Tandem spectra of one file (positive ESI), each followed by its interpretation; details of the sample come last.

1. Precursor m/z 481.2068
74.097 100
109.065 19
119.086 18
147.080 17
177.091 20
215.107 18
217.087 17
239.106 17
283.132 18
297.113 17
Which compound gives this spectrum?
Low-mass fragments fit 147.080 C10H11O+, 119.086 C9H11+, 109.065 C7H9O+, 74.097 C4H12N+. No confident formula. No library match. Eluted at 6.2 min.

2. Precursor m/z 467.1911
74.097 100
81.070 19 C6H9+
93.070 22 C7H9+
97.065 24 C6H9O+
105.070 22 C8H9+
107.086 21 C8H11+
119.086 19 C9H11+
147.081 22 C10H11O+
173.096 20 C12H13O+
217.923 19
What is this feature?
Tentative composition C23H31O10+. (p = 0.57). Eluted at 6.6 min.

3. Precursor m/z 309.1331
161.096 60 C11H13O+
175.075 49 C11H11O2+
175.112 39 C12H15O+
185.096 36 C13H13O+
189.091 78 C12H13O2+
203.107 65 C13H15O2+
217.086 52 C13H13O3+ (C3H8O3 lost)
231.102 100 C14H15O3+ (C2H6O3 lost)
249.113 52 C14H17O4+ (C2H4O2 lost)
277.034 92
What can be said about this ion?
C16H21O6+; most likely C16H20O6 as [M+H]+. No structure assigned. (p = 0.84). Eluted at 6.2 min.

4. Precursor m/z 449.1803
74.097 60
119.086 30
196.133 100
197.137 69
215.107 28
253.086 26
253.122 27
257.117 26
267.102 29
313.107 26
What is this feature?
Low-mass fragments fit 119.086 C9H11+, 74.097 C4H12N+. No confident formula. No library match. Eluted at 5.8 min.

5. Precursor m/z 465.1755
74.097 55
135.080 24 C9H11O+
159.080 20 C11H11O+
163.075 21 C10H11O2+
201.091 26 C13H13O2+
239.106 22
281.116 21
309.110 21
393.297 22
465.174 100 C23H29O10+ precursor
Best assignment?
Tentative composition C23H29O10+. (p = 0.78). Eluted at 6.4 min.

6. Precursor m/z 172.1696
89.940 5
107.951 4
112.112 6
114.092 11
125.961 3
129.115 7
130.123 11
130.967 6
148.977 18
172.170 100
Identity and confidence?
Composition C10H22NO+; not identified further. Eluted at 6.3 min.

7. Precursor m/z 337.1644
173.096 64 C12H13O+
175.075 56 C11H11O2+
185.096 54 C13H13O+
189.091 80 C12H13O2+
199.111 57 C14H15O+
203.107 77 C13H15O2+
217.086 90 C13H13O3+
217.123 58 C14H17O2+
231.102 100 C14H15O3+
277.107 66 C15H17O5+ (C3H8O lost)
Identity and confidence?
C18H25O6+; most likely C18H24O6 as [M+H]+. No structure assigned. (p = 0.86). Eluted at 5.9 min.

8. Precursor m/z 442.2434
57.071 8 C4H9+
59.050 47 C3H7O+
74.097 100
117.091 12 C6H13O2+
Identity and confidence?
Tentative composition C22H36NO8+. This scan alone may not settle the call. (p = 0.75). Eluted at 6.3 min.

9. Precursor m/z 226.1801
69.070 3 C5H9+
81.070 3 C6H9+
83.086 4 C6H11+
95.086 3 C7H11+
110.097 7 C7H12N+
138.091 5 C8H12NO+ (C5H12O lost)
180.174 23 C12H22N+ (CH2O2 lost)
198.185 4 C12H24NO+ (CO lost)
208.170 63 C13H22NO+ (H2O lost)
226.180 100 C13H24NO2+ precursor
Best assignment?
C13H24NO2+; most likely C13H23NO2 as [M+H]+. No structure assigned. (p = 0.86). Eluted at 6.7 min.

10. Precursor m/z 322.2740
69.071 100 C5H9+
101.060 50 C5H9O2+
116.071 8 C5H10NO2+
118.087 35 C5H12NO2+
130.086 25 C6H12NO2+
184.133 31 C10H18NO2+
186.149 21 C10H20NO2+
252.196 16 C15H26NO2+ (C5H10 lost)
254.212 32 C15H28NO2+ (C5H8 lost)
322.274 13 C20H36NO2+ precursor
What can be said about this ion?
C20H36NO2+; most likely C20H35NO2 as [M+H]+. No structure assigned. (p = 0.86). Eluted at 6.1 min.

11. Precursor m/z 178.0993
55.055 43 C4H7+
57.071 26 C4H9+
69.070 12 C5H9+
83.086 79 C6H11+ (C2H6ClNO lost)
86.060 17 C4H8NO+ (C4H9Cl lost)
88.022 14
97.102 82 C7H13+ (CH4ClNO lost)
107.086 14
125.096 29
178.099 100 C8H17ClNO+ precursor
Which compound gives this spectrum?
C8H17ClNO+; most likely C8H16ClNO as [M+H]+. No structure assigned. (p = 0.89). Eluted at 5.8 min.
Chance of each structure for C8H16ClNO [M+H]+: 8-chlorooctanamide, NC(=O)CCCCCCCCl: 0.34 | 3-chlorooctanamide, CCCCCC(Cl)CC(N)=O: 0.06 | something else: 0.60

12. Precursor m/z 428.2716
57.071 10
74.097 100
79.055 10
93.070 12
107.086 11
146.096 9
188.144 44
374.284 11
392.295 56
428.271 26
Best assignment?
Neutral losses: HCl to 392.295. Low-mass fragments fit 146.096 C10H12N+, 107.086 C8H11+, 93.070 C7H9+, 74.097 C4H12N+. Tentative formulas, best first: C27H39ClNO+ (score 0.48, explains 80%). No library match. Eluted at 6.1 min.

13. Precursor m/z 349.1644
173.096 75 C12H13O+
187.112 70 C13H15O+
201.092 89 C13H13O2+
215.107 100 C14H15O2+
229.086 93 C14H13O3+
229.123 93 C15H17O2+
243.102 79 C15H15O3+
243.138 75 C16H19O2+
257.117 72 C16H17O3+ (C3H8O3 lost)
271.133 93 C17H19O3+ (C2H6O3 lost)
What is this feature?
C19H25O6+; most likely C19H24O6 as [M+H]+. No structure assigned. (p = 0.85). Eluted at 5.9 min.

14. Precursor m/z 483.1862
57.071 12 C4H9+
69.034 12 C4H5O+
74.097 100
109.065 15 C7H9O+
151.075 13 C9H11O2+
159.081 12 C11H11O+
177.091 13 C11H13O2+
213.090 12 C14H13O2+
225.091 13 C15H13O2+
483.188 28 C23H31O11+ precursor
What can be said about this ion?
Tentative composition C23H31O11+. This ion alone may not settle the call. (p = 0.73). Eluted at 6.4 min.

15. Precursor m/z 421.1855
74.097 96
223.112 59 C16H15O+
241.121 57
255.101 71
255.135 76
269.117 90 C17H17O3+
283.132 63
301.143 57
311.127 62
421.191 100 C22H29O8+ precursor
Identity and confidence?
C22H29O8+; most likely C22H28O8 as [M+H]+. No structure assigned. (p = 0.83). Eluted at 6.6 min.

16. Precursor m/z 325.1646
159.081 74 C11H11O+
173.096 61 C12H13O+
177.091 74 C11H13O2+
187.075 63
191.106 60 C12H15O2+
205.086 89 C12H13O3+
219.101 75
233.080 62
233.117 100
247.132 62
Which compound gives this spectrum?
C17H25O6+; most likely C17H24O6 as [M+H]+. No structure assigned. (p = 0.79). Eluted at 6.0 min.

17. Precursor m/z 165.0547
81.071 13 C6H9+ (C3O3 lost)
91.055 15 C7H7+ (C2H2O3 lost)
105.070 38
109.065 18 C7H9O+ (C2O2 lost)
109.101 20
119.086 34
123.081 15
137.060 29 C8H9O2+ (CO lost)
137.096 29
165.055 100 C9H9O3+ precursor
What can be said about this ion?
Tentative composition C9H9O3+. (p = 0.63). Eluted at 5.8 min.

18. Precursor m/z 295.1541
147.081 66 C10H11O+
161.096 63 C11H13O+
175.075 100 C11H11O2+
175.111 57 C12H15O+
189.091 72 C12H13O2+
203.071 56
203.106 52
217.086 53 C13H13O3+ (C3H10O2 lost)
217.122 62 C14H17O2+ (C2H6O3 lost)
235.095 71
What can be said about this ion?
C16H23O5+; most likely C16H22O5 as [M+H]+. No structure assigned. (p = 0.84). Eluted at 5.8 min.

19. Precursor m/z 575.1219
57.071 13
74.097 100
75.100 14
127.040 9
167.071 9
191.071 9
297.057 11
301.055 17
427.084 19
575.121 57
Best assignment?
Composition C21H28NaO17+; not identified further. This ion alone may not settle the call. Eluted at 6.3 min.

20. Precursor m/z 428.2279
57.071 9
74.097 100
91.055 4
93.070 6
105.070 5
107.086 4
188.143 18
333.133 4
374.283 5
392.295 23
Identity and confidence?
Tentative formulas, best first: C21H34NO8+ (score 0.74, explains 67%). Assuming C21H34NO8+: main product ions: 333.133 C18H21O6+, 188.143 C13H18N+, 107.086 C8H11+, 105.070 C8H9+, 93.070 C7H9+, 91.055 C7H7+, 57.071 C4H9+. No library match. Eluted at 6.0 min.

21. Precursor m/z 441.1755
74.097 100
189.091 19 C12H13O2+
199.112 20 C14H15O+
201.091 20 C13H13O2+
215.106 20 C14H15O2+
218.007 30 C7H6O8+•
225.091 19 C15H13O2+
257.116 20
285.111 20
441.181 29 C21H29O10+ precursor
Best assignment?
Tentative composition C21H29O10+. (p = 0.81). Eluted at 6.2 min.
Chance of each structure for C21H28O10 [M+H]+: CC(=O)OCC12CC(OC(C)=O)C(C)=CC1OC1(O)C(O)C(OC(C)=O)C2(C)C12CO2: 0.19 | CC(=O)OCC12C(C=C(C)C(O)C1O)OC1C(OC(C)=O)C(OC(C)=O)C2(C)C12CO2: 0.09 | something else: 0.72

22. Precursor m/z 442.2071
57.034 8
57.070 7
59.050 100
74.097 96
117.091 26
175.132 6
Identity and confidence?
Low-mass fragments fit 117.091 C6H13O2+, 74.097 C4H12N+. No confident formula. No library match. Eluted at 6.2 min.

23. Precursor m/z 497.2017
69.034 12 C4H5O+
74.097 100
75.100 15
83.050 18 C5H7O+
95.049 12 C6H7O+
123.081 15 C8H11O+
163.075 14 C10H11O2+
167.070 14 C9H11O3+
227.107 12 C15H15O2+
497.207 28 C24H33O11+ precursor
What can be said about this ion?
Tentative composition C24H33O11+. (p = 0.54). Eluted at 6.6 min.

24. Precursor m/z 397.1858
74.097 100
175.076 65 C11H11O2+
185.096 66 C13H13O+
189.092 83 C12H13O2+
217.085 74
227.108 66
231.101 94 C14H15O3+
245.115 67
259.097 69
287.128 69 C17H19O4+
Identity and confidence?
C20H29O8+; most likely C20H28O8 as [M+H]+. No structure assigned. (p = 0.78). Eluted at 6.5 min.
Chance of each structure for C20H28O8 [M+H]+: C=C1C(=O)OC2C1C(OC(=O)C(C)CC)CC(C)(O)C1(O)C(O)C3OC3(C)C21: 0.19 | Niveusin A, 2-methylbutyrate, C=C1C(=O)OC2C=C(CO)C3(O)CC(O)C(C)(CC(OC(=O)C(C)CC)C12)O3: 0.06 | something else: 0.75

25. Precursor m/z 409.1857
74.097 100
201.091 81 C13H13O2+
215.107 85 C14H15O2+
229.122 85 C15H17O2+
243.101 97 C15H15O3+
243.139 73 C16H19O2+
257.117 86 C16H17O3+
271.097 94
271.133 84 C17H19O3+
289.107 77 C16H17O5+
Annotation?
C21H29O8+; most likely C21H28O8 as [M+H]+. No structure assigned. (p = 0.93). Eluted at 5.9 min.

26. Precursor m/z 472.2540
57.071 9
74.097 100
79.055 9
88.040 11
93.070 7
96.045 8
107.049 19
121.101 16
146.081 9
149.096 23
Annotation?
Tentative formulas, best first: C23H38NO9+ (score 0.82, explains 88%). Assuming C23H38NO9+: main product ions: 149.096 C10H13O+, 121.101 C9H13+, 107.049 C7H7O+, 93.070 C7H9+, 79.055 C6H7+, 57.071 C4H9+. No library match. Eluted at 6.6 min.

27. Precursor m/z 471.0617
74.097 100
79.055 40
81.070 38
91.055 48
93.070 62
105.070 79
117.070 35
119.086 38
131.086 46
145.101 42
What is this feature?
Low-mass fragments fit 145.101 C11H13+, 131.086 C10H11+, 119.086 C9H11+, 117.070 C9H9+, 105.070 C8H9+, 93.070 C7H9+, 91.055 C7H7+, 81.070 C6H9+, 79.055 C6H7+, 74.097 C4H12N+. Commonly read as 91.055 (benzyl or tropylium), though other structures fit. No confident formula. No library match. Eluted at 6.0 min.

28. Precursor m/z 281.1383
119.086 49 C9H11+
133.101 55 C10H13+
147.081 50 C10H11O+
161.096 94 C11H13O+
175.076 55 C11H11O2+
175.112 56 C12H15O+
189.091 89 C12H13O2+ (C3H8O3 lost)
203.107 83 C13H15O2+ (C2H6O3 lost)
221.116 100
249.112 50 C14H17O4+ (CH4O lost)
Annotation?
C15H21O5+; most likely C15H20O5 as [M+H]+. No structure assigned. (p = 0.87). Eluted at 6.4 min.

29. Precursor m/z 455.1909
74.097 100
109.065 19 C7H9O+
119.086 15 C9H11+
147.081 15 C10H11O+
151.076 15 C9H11O2+
159.081 15 C11H11O+
175.075 16 C11H11O2+
201.091 15 C13H13O2+
218.122 19
271.096 15
Best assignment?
Tentative composition C22H31O10+. This scan alone may not settle the call. (p = 0.79). Eluted at 6.3 min.

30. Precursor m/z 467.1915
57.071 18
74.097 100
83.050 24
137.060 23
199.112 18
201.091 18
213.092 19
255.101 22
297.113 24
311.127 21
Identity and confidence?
Low-mass fragments fit 137.060 C8H9O2+, 83.050 C5H7O+, 74.097 C4H12N+. No confident formula. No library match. Eluted at 6.0 min.

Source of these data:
Source given for the study: environmental samples
MS platform: Q Exactive HF
Preparation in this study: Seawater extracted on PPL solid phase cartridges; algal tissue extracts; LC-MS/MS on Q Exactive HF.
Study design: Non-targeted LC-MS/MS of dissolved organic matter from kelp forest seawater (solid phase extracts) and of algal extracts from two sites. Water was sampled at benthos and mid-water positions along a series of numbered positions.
Water position: Benthos
Setting: kelp forest site 1
Material: seawater dissolved organic matter
Extract: PPL solid phase extraction
Dataset: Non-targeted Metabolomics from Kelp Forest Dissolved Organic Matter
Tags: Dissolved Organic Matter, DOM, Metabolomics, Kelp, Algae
